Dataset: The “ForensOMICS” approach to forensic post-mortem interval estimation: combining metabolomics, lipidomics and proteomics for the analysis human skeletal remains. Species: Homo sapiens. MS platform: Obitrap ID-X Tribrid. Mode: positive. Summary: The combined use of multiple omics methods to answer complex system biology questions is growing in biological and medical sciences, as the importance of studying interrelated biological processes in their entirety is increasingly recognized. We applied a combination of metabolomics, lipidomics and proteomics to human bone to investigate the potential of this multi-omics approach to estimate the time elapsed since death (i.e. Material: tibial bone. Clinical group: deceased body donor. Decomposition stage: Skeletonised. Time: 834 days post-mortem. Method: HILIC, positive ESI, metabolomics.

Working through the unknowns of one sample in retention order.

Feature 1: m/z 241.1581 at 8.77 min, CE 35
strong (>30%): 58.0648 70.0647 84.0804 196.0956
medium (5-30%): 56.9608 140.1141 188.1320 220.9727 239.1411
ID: No annotation.

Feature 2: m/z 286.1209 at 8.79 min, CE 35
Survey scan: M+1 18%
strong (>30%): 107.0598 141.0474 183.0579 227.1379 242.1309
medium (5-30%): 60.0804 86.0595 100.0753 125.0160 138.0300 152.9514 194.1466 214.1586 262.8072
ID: Ion formula probably C12H20N3O3S+.
Annotated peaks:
  m/z 60.0804 C3H10N+
  m/z 86.0595 C4H8NO+
  m/z 100.0753 C5H10NO+
  m/z 107.0598 C6H7N2+
  m/z 125.0160 C5H5N2S+
  m/z 141.0474 C6H9N2S+
  m/z 183.0579 C8H11N2OS+
  m/z 227.1379 C11H19N2O3+ (loss of CHNS)
  m/z 242.1309 C11H20N3OS+ (loss of CO2)

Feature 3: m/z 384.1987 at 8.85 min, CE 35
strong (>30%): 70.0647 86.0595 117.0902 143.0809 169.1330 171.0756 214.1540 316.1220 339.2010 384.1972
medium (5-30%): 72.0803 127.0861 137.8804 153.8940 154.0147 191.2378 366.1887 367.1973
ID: Unknown. The spectrum may be mixed.

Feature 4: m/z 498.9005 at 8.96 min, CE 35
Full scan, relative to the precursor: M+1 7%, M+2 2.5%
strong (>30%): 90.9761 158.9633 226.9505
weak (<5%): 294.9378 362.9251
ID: Likely salt cluster ion: C7H3O10F6Na6+.

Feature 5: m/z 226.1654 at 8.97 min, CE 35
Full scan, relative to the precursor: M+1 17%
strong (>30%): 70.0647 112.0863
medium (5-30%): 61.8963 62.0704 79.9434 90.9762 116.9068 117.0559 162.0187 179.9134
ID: Unassigned.

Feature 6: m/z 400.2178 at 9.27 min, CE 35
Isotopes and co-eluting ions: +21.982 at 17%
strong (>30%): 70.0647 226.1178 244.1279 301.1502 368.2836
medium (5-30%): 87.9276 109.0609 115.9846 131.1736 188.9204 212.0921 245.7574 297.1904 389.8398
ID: Likely formula C17H29N5O6 ([M+H]+, ion C17H30N5O6+). A better scan would help confirm this.
Annotated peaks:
  m/z 70.0647 C4H8N+
  m/z 109.0609 C2H9N2O3+
  m/z 115.9846 C2N2O4+•
  m/z 212.0921 C11H10N5+
  m/z 226.1178 C10H16N3O3+
  m/z 244.1279 C10H18N3O4+
  m/z 297.1904 C14H25N4O3+
  m/z 301.1502 C14H23NO6+•
Ranked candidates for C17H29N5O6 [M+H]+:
  0.18 CC(NC(=O)C1CCCN1C(=O)CNC(=O)C(N)C(C)C)C(=O)NCC(=O)O (in silico)
  0.82 something else

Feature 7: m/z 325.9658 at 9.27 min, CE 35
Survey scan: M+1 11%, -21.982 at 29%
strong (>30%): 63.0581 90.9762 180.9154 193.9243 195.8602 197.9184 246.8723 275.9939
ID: Reads as inorganic or metal-containing ion.

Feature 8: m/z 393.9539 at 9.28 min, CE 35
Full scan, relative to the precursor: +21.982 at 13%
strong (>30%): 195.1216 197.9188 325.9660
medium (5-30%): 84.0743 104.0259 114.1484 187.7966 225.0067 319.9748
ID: Ion formula probably C8H11ClKNNaO11+. This ion alone may not settle the call.
Annotated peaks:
  m/z 104.0259 C4H7ClN+
  m/z 197.9188 CH2ClKNO6+
  m/z 325.9660 C7H10ClKNO9+ (loss of CHNaO2)

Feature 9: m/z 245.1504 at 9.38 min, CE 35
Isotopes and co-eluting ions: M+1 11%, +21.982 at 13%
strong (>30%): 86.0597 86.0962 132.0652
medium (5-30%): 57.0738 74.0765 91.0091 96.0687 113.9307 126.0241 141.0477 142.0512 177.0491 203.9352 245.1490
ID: No confident match or formula.

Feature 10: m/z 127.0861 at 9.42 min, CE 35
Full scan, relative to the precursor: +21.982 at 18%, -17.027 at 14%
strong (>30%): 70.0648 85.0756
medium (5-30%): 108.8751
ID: Likely formula C6H10N2O ([M+H]+, ion C6H11N2O+).
Annotated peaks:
  m/z 70.0648 C4H8N+ (loss of C2H3NO)
  m/z 85.0756 C4H9N2+ (loss of C2H2O)

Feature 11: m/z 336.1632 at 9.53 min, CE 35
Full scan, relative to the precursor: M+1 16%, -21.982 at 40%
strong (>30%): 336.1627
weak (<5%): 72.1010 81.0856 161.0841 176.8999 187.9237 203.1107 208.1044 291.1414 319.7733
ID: The ion is C13H23N5NaO4+. This ion alone may not settle the call.

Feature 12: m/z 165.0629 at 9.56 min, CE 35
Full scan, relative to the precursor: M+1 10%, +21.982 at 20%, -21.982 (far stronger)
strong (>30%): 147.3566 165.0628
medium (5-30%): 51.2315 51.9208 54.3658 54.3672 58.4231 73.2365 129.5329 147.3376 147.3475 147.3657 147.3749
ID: Ion formula probably C6H10N2NaO2+. A better scan would help confirm this. Some main peaks are unassigned, so the spectrum may be mixed.

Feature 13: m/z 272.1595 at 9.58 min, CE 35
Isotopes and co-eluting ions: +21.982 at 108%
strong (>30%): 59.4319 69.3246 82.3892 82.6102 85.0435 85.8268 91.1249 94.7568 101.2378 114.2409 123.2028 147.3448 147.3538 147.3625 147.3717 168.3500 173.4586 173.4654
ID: Ion formula probably C12H22N3O4+. A better scan would help confirm this. Some main peaks are unassigned, so the spectrum may be mixed.

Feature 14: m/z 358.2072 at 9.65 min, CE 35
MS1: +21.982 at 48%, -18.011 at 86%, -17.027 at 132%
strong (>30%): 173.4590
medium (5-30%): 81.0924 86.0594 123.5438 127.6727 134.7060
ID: The ion is C15H28N5O5+. A better scan would help confirm this. Some main peaks are unassigned, so the spectrum may be mixed.

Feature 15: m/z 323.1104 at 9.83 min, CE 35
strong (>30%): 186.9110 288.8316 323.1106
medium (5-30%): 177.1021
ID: The ion is C12H20KN4O4+. This ion alone may not settle the call.

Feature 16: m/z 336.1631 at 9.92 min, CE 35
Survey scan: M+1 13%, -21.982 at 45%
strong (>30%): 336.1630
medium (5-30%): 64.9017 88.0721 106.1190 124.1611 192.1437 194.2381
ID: The ion is C13H23N5NaO4+. This ion alone may not settle the call.

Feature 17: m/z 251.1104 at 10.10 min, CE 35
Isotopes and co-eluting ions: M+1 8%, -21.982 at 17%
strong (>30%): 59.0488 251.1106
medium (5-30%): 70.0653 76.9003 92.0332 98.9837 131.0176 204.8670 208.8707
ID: Tentative formulas, best first: C9H16N4NaO3+, score 0.13.

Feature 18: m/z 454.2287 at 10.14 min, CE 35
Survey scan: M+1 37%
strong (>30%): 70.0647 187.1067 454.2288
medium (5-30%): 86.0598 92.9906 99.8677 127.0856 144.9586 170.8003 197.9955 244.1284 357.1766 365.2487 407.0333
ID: Likely formula C20H31N5O7 ([M+H]+, ion C20H32N5O7+). Likely class: Polypeptides. A better scan would help confirm this.
Annotated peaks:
  m/z 70.0647 C4H8N+
  m/z 86.0598 C4H8NO+
  m/z 127.0856 C6H11N2O+
  m/z 187.1067 C8H15N2O3+
  m/z 244.1284 C10H18N3O4+
  m/z 454.2288 C20H32N5O7+ precursor
Ranked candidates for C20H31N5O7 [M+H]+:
  0.13 CC(NC(=O)C1CCCN1C(=O)CNC(=O)C1CC(O)CN1C(=O)C1CCCN1)C(=O)O (in silico)
  0.87 something else

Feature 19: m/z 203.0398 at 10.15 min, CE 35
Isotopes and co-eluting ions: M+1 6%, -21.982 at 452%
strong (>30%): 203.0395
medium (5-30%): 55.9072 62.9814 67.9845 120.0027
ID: Reads as inorganic or metal-containing ion.

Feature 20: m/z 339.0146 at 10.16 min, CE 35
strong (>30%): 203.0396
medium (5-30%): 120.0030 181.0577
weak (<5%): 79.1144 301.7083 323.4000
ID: Tentative formulas, best first: C8H12N4O7PS+, score 0.09.

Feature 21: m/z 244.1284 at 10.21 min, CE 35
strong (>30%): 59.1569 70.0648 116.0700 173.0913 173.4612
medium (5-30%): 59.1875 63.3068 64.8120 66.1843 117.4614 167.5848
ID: [M+H]+ of C10H17N3O4; a weak lead is alanylglycyl-proline, CC(N)C(=O)NCC(=O)N1CCCC1C(=O)O or something close to it. Some main peaks are unassigned, so the spectrum may be mixed.

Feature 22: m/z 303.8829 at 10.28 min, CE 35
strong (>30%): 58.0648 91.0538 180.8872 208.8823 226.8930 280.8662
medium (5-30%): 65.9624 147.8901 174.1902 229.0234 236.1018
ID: Reads as inorganic or metal-containing ion. The spectrum may be mixed.

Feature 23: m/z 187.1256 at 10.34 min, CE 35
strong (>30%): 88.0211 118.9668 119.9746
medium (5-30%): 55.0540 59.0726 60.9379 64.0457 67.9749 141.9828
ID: The ion is C9H19N2S+. A better scan would help confirm this. Some main peaks are unassigned, so the spectrum may be mixed. The spectrum may be mixed.

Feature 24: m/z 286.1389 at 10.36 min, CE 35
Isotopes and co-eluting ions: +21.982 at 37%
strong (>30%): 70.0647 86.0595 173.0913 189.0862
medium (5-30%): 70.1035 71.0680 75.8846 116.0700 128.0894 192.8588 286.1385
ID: [M+H]+ of C12H19N3O5; a weak lead is O=C(O)CNC(=O)C1CC(O)CN1C(=O)C1CCCN1 or something close to it. Likely class: Carboxylic acids and derivatives.
Annotated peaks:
  m/z 70.0647 C4H8N+
  m/z 86.0595 C4H8NO+
  m/z 116.0700 C5H10NO2+
  m/z 173.0913 C7H13N2O3+
  m/z 189.0862 C7H13N2O4+ (loss of C5H7NO)
  m/z 286.1385 C12H20N3O5+ precursor
Ranked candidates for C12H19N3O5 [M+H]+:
  0.66 O=C(O)CNC(=O)C1CC(O)CN1C(=O)C1CCCN1
  0.34 something else

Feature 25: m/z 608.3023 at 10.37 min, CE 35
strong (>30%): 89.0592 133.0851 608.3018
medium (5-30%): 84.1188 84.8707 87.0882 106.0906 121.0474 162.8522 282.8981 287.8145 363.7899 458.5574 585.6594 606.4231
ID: Unknown. The spectrum may be mixed.
